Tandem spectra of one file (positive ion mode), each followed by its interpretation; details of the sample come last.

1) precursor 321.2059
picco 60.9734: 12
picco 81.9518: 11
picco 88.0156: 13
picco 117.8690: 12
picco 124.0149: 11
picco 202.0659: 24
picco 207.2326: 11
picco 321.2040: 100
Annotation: Tentative composition C19H29O4+. Another ion of the same compound would help confirm this. The spectrum may be mixed. Retention time: 131 s. Collision energy 23.

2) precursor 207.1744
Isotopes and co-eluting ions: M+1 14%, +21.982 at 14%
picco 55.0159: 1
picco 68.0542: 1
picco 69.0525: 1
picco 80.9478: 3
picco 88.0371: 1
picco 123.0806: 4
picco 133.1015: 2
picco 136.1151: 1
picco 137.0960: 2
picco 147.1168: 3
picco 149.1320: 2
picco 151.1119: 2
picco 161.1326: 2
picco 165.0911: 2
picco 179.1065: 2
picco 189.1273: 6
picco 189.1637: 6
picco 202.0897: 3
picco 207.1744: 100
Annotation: The ion is C14H23O+. Confidence 0.94. Retention time: 122 s. Collision energy 23.
Possible structures for C14H22O [M+H]+ (probability): Cashmeran, CC1C(C)(C)C2=C(C(=O)CCC2)C1(C)C, p=0.12; 2,2,5-trimethyl-octahydro-1H-2,4a-methanonapthalen-8-one, CC1CC23CC1C(=O)C2CCCC3(C)C, p=0.03; none of these, p=0.85
Peak assignments: 207.1744: C14H23O+ (precursor); 189.1637: C14H21+ (loss of H2O); 161.1326: C12H17+ (loss of C2H6O); 151.1119: C10H15O+ (loss of C4H8); 149.1320: C11H17+ (loss of C3H6O); 147.1168: C11H15+ (loss of C3H8O); 137.0960: C9H13O+ (loss of C5H10); 133.1015: C10H13+ (loss of C4H10O); 123.0806: C8H11O+ (loss of C6H12)

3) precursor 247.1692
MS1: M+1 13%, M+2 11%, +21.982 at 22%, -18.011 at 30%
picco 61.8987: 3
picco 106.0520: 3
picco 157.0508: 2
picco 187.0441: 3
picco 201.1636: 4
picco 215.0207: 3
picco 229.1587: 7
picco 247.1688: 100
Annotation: Tentative composition C16H23O2+. Retention time: 126 s. Collision energy 23.

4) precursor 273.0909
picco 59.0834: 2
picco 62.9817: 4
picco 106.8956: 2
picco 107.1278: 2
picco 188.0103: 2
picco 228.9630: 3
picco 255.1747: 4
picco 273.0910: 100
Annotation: Tentative composition C19H13O2+. This scan alone may not settle the call. The spectrum may be mixed. Retention time: 128 s. Collision energy 23.

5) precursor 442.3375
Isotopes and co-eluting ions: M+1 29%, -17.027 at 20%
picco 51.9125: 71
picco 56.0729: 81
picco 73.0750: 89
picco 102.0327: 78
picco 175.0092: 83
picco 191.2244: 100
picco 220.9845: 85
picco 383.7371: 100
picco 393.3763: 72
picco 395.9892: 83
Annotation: Tentative composition C21H48NO8+. Another ion of the same compound would help confirm this. Much of the strong signal is not assigned to this ion. Retention time: 128 s. Collision energy 23.

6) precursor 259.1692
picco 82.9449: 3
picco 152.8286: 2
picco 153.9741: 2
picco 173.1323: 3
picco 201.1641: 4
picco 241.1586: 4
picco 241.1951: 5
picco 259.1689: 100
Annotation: Tentative composition C17H23O2+. The spectrum may be mixed. Retention time: 130 s. Collision energy 23.

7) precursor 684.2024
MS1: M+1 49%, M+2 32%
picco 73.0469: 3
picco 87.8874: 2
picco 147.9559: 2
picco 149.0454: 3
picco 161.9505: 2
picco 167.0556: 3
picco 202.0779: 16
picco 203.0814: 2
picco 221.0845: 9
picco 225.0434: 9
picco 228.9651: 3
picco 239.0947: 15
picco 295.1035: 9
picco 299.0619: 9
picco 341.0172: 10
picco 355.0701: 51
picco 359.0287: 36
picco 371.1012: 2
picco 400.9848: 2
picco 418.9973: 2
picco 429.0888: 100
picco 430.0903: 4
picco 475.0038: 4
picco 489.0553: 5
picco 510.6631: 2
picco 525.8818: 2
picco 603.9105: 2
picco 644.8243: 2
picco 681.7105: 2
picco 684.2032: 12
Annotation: Reads as siloxane background ion. Confidence 0.95. Retention time: 125 s. Collision energy 23.

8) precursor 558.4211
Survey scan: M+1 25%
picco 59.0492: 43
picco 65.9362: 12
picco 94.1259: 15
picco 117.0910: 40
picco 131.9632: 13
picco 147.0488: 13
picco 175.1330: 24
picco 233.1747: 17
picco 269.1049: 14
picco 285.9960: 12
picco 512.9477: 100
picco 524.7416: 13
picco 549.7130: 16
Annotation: Tentative composition C27H60NO10+. Much of the strong signal is not assigned to this ion. Retention time: 129 s. Collision energy 23.

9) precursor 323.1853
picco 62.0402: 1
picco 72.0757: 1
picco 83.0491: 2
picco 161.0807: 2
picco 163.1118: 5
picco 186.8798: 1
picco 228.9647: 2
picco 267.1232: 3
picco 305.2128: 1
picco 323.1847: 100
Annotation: Tentative composition C18H27O5+. This scan alone may not settle the call. Confidence 0.80. The spectrum may be mixed. Retention time: 122 s. Collision energy 23.
Peak assignments: 323.1847: C18H27O5+ (precursor); 267.1232: C14H19O5+ (loss of C4H8); 163.1118: C11H15O+ (loss of C7H12O4); 161.0807: C7H13O4+ (loss of C11H14O); 83.0491: C5H7O+

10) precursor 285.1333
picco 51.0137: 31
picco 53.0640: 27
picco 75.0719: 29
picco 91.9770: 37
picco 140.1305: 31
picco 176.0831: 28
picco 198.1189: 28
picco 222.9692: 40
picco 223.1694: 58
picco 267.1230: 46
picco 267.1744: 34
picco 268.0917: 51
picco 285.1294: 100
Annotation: The ion is C14H21O6+. This scan alone may not settle the call. The spectrum may be mixed. Retention time: 127 s. Collision energy 23.

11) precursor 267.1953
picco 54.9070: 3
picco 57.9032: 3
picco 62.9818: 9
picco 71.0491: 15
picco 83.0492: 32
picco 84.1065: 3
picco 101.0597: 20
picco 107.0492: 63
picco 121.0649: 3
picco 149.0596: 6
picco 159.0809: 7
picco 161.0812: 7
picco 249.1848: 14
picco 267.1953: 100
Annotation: Tentative composition C16H27O3+. Confidence 0.85. The spectrum may be mixed. Retention time: 122 s. Collision energy 23.
Peak assignments: 267.1953: C16H27O3+ (precursor); 249.1848: C16H25O2+ (loss of H2O); 121.0649: C8H9O+ (loss of C8H18O2); 107.0492: C7H7O+ (loss of C9H20O2); 101.0597: C5H9O2+ (loss of C11H18O); 83.0492: C5H7O+ (loss of C11H20O2); 71.0491: C4H7O+ (loss of C12H20O2)

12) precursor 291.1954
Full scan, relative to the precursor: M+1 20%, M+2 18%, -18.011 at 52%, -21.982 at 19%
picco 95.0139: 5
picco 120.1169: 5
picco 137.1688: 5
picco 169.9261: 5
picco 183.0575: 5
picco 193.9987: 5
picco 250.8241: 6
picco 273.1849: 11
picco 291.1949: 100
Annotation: The ion is C18H27O3+. Retention time: 129 s. Collision energy 23.

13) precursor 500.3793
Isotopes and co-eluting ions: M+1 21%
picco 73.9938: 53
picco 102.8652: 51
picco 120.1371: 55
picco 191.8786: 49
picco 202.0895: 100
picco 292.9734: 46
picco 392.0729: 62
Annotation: The ion is C24H54NO9+. This scan alone may not settle the call. Much of the strong signal is not assigned to this ion. Retention time: 121 s. Collision energy 23.

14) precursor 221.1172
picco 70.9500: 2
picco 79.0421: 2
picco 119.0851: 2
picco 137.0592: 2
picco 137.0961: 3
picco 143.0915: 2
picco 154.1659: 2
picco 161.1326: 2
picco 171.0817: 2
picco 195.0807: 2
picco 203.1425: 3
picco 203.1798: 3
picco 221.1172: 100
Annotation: Tentative composition C13H17O3+. The spectrum may be mixed. Retention time: 129 s. Collision energy 23.

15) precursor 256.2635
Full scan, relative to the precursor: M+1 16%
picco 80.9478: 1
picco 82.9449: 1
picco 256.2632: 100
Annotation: Tentative composition C16H34NO+. This scan alone may not settle the call. Retention time: 124 s. Collision energy 23.

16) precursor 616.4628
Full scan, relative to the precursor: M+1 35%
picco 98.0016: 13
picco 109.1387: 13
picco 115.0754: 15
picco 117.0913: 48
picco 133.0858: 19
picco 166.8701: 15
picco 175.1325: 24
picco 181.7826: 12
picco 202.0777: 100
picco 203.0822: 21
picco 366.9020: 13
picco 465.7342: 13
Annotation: The ion is C30H66NO11+. This scan alone may not settle the call. Retention time: 125 s. Collision energy 23.

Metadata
Organism: Homo sapiens
Acquired on: Thermo Orbitrap Exploris 240
Study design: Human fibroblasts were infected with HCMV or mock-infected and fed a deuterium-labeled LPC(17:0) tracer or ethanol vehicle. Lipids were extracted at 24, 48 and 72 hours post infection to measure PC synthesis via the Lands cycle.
Material: cultured fibroblast cells
Treatment: HCMV infection (TB40/E-GFP)
Time: 48 hours post infection
Strain: HFF-hTERT fibroblasts
Title: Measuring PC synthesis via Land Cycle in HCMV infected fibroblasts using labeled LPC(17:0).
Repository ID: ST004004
